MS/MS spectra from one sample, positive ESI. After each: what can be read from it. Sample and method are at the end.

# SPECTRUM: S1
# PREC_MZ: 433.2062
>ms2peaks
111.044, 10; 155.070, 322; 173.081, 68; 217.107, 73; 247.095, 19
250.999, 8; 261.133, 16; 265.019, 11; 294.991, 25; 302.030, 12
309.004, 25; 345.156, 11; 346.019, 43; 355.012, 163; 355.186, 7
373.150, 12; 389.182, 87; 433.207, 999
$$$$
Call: Ion formula probably C20H33O10+. Another ion of the same compound would help confirm this. Confidence 0.79. Retention time: 21 s.
Assigned peaks: 433.207 precursor | 389.182 C18H29O9+ loss of C2H4O | 261.133 C12H21O6+ | 217.107 C10H17O5+ | 173.081 C8H13O4+ | 155.070 C8H11O3+

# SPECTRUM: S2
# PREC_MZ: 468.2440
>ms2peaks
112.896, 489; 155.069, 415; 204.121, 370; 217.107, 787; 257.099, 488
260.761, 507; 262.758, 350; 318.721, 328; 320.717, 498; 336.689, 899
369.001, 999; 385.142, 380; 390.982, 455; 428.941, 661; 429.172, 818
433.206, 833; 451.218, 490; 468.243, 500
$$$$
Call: Ion formula probably C20H38NO11+. Another ion of the same compound would help confirm this. Much of the strong signal is not assigned to this ion. Retention time: 23 s.

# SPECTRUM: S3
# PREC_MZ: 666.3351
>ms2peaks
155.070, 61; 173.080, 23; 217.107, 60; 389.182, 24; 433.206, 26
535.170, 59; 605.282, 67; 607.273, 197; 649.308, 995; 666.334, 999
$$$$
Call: Likely formula C30H48O15 ([M+NH4]+, ion C30H52NO15+). Likely class: Carboxylic acids and derivatives. Confidence 0.73. Retention time: 30 s.
Assigned peaks: 666.334 precursor | 649.308 C30H49O15+ loss of NH3 | 605.282 C28H45O14+ loss of C2H7NO | 217.107 C10H17O5+ | 155.070 C8H11O3+
Possible structures for C30H48O15 [M+NH4]+ (probability): O=C1CCCCC(=O)OCCOCCOC(=O)CCCCC(=O)OCCOCCOC(=O)CCCCC(=O)OCCOCCO1 (in silico): 20% | not listed: 80%

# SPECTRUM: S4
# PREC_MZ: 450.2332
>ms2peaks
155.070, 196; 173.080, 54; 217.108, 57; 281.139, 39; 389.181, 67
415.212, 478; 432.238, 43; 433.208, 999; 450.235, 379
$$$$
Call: Likely 1,4,7,14,17,20-hexaoxacyclohexacosane-8,13,21,26-tetrone, O=C1CCCCC(=O)OCCOCCOC(=O)CCCCC(=O)OCCOCCO1 (C20H32O10, [M+NH4]+). Likely class: Carboxylic acids and derivatives. Confidence 0.71. Retention time: 36 s.
Assigned peaks: 450.235 precursor | 433.208 C20H33O10+ loss of NH3 | 389.181 C18H29O9+ loss of C2H7NO | 217.108 C10H17O5+ | 155.070 C8H11O3+
Possible structures for C20H32O10 [M+NH4]+ (probability): 1,4,7,14,17,20-hexaoxacyclohexacosane-8,13,21,26-tetrone, O=C1CCCCC(=O)OCCOCCOC(=O)CCCCC(=O)OCCOCCO1: 71% | not listed: 29%

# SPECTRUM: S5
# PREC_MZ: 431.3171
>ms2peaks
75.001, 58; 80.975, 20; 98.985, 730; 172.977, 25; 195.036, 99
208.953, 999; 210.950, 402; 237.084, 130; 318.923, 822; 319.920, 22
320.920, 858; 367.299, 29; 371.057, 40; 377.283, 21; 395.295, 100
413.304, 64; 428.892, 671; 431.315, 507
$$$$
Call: Ion formula probably C27H43O4+. This scan alone may not settle the call. Much of the strong signal is not assigned to this ion. Retention time: 45 s.

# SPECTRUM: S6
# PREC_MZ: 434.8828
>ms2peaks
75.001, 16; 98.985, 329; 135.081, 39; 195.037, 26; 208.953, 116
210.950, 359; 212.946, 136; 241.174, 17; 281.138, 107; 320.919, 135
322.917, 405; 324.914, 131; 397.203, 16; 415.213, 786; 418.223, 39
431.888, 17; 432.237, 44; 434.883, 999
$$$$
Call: Likely inorganic or metal-containing ion. Confidence 0.80. Retention time: 46 s.

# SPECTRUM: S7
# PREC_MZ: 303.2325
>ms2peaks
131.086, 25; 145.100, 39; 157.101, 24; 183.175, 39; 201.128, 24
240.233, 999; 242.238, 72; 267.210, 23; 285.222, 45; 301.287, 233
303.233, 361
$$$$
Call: Ion formula probably C20H31O2+. Much of the strong signal is not assigned to this ion. Retention time: 48 s.

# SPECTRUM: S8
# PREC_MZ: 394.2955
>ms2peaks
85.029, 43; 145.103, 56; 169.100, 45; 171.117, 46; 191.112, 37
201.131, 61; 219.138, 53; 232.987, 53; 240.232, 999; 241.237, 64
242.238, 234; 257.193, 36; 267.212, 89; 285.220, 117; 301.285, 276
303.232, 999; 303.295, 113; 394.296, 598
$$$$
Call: Ion formula probably C23H40NO4+. Confidence 0.79. Retention time: 48 s.
Assigned peaks: 394.296 precursor | 303.232 C20H31O2+ loss of C3H9NO2 | 267.212 C20H27+ | 240.232 C15H30NO+ | 219.138 C14H19O2+ | 171.117 C13H15+ | 85.029 C4H5O2+

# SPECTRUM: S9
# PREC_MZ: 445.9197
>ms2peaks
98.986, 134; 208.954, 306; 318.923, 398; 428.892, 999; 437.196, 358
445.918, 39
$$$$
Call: Likely Tris(1,3-dichloro-2-propyl) phosphate, O=P(OC(CCl)CCl)(OC(CCl)CCl)OC(CCl)CCl (C9H15Cl6O4P, [M+NH4]+). Likely class: Organic phosphoric acids and derivatives. Confidence 0.73. Retention time: 49 s.
Assigned peaks: 445.918 precursor | 428.892 C9H16Cl6O4P+ loss of NH3 | 208.954 C3H8Cl2O4P+
Possible structures for C9H15Cl6O4P [M+NH4]+ (probability): Tris(1,3-dichloro-2-propyl) phosphate, O=P(OC(CCl)CCl)(OC(CCl)CCl)OC(CCl)CCl: 73% | tris(2,3-dichloropropyl) phosphate, O=P(OCC(Cl)CCl)(OCC(Cl)CCl)OCC(Cl)CCl: 7% | not listed: 20%

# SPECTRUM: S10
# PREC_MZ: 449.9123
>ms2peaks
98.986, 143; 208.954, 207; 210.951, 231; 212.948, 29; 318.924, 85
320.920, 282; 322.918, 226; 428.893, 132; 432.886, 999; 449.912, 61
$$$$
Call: Likely inorganic or metal-containing ion. Confidence 0.80. Retention time: 49 s.

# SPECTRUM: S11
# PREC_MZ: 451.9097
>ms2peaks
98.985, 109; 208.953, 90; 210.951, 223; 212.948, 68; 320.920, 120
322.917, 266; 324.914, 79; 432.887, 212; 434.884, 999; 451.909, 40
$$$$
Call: Likely inorganic or metal-containing ion. Confidence 0.80. Retention time: 49 s.

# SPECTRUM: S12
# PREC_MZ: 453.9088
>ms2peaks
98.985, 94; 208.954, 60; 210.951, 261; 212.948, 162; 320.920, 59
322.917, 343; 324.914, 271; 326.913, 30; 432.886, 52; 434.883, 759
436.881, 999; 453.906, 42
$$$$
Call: Likely inorganic or metal-containing ion. Confidence 0.80. Retention time: 49 s.

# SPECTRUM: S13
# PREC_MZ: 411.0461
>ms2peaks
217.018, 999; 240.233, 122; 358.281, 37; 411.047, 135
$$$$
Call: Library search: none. Formula candidates: C10H21O13P2+ (57% of fragment height). Retention time: 50 s.

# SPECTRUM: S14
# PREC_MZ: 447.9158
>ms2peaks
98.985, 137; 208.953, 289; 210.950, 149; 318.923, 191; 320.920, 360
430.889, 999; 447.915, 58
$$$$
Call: Likely inorganic or metal-containing ion. Confidence 0.80. Retention time: 51 s.

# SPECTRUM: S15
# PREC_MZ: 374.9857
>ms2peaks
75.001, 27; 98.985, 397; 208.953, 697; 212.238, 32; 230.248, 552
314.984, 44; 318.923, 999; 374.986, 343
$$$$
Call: Likely inorganic or metal-containing ion. Confidence 0.80. Retention time: 55 s.

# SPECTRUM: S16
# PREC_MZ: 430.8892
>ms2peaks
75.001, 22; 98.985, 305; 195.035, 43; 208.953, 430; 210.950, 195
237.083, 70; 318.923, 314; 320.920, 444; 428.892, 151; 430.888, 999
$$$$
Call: Likely inorganic or metal-containing ion. Confidence 0.80. Retention time: 56 s.

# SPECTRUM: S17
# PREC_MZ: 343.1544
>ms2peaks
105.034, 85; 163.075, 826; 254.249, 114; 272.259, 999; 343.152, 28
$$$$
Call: Ion formula probably C20H23O5+. Much of the strong signal is not assigned to this ion. Retention time: 58 s.

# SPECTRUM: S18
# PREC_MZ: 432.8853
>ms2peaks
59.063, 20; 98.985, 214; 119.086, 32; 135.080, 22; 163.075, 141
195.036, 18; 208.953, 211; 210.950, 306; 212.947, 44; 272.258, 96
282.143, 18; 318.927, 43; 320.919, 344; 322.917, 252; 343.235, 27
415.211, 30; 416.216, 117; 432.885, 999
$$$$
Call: Likely inorganic or metal-containing ion. Confidence 0.80. Retention time: 59 s.

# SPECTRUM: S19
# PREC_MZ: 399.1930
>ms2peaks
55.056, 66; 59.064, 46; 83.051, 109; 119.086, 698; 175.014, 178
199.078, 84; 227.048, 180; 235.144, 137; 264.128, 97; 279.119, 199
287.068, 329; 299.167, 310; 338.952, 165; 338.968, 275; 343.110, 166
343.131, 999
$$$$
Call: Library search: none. No confident formula. Mass differences fit C4H8 to 343.131. Fragments with one fitting formula: 119.086 C9H11+. Retention time: 60 s.

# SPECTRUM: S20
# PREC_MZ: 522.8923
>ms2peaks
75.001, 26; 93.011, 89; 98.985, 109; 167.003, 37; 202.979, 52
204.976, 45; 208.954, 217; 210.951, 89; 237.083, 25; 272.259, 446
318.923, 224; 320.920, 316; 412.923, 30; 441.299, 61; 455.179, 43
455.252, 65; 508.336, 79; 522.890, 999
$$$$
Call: Likely inorganic or metal-containing ion. Confidence 0.80. Retention time: 61 s.

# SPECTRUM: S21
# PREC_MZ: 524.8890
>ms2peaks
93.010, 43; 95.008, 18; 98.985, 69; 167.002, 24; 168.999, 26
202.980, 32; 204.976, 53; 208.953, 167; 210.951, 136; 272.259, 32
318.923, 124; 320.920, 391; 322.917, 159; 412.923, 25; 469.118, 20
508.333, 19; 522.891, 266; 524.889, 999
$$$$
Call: Likely inorganic or metal-containing ion. Confidence 0.80. Retention time: 61 s.

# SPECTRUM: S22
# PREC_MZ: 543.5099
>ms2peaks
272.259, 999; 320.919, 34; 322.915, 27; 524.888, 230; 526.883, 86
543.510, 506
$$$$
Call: Possibly a dimer of the ion at 272.259. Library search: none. Formula candidates: C32H67N2O4+ (46% of fragment height). Retention time: 62 s.

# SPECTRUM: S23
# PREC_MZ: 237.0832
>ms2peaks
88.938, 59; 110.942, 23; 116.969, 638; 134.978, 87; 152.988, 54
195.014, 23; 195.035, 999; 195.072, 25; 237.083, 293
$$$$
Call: Likely calcium adduct ion: CaC8H21O3S+. Confidence 0.93. Retention time: 63 s.

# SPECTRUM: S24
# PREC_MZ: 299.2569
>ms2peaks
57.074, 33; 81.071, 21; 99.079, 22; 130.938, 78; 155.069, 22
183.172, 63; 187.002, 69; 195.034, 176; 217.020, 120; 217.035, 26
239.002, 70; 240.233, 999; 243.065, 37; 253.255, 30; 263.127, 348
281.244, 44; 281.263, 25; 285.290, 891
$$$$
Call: Ion formula probably C18H35O3+. This scan alone may not settle the call. Much of the strong signal is not assigned to this ion. Retention time: 66 s.

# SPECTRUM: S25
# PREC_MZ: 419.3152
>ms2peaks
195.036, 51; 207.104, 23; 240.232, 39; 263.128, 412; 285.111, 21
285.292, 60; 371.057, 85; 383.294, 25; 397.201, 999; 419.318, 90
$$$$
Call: Ion formula probably C26H43O4+. This scan alone may not settle the call. Retention time: 66 s.

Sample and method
Species: Mus musculus
Treatment: control diet (maternal)
Time: 10.4 months of age
Material: plasma
Method: QTOF positive mode
Title: Metabolomics Workbench ST000779 - GNPS - Lipidomics pilot project for mice exposure to bisphenol A and high fat diets
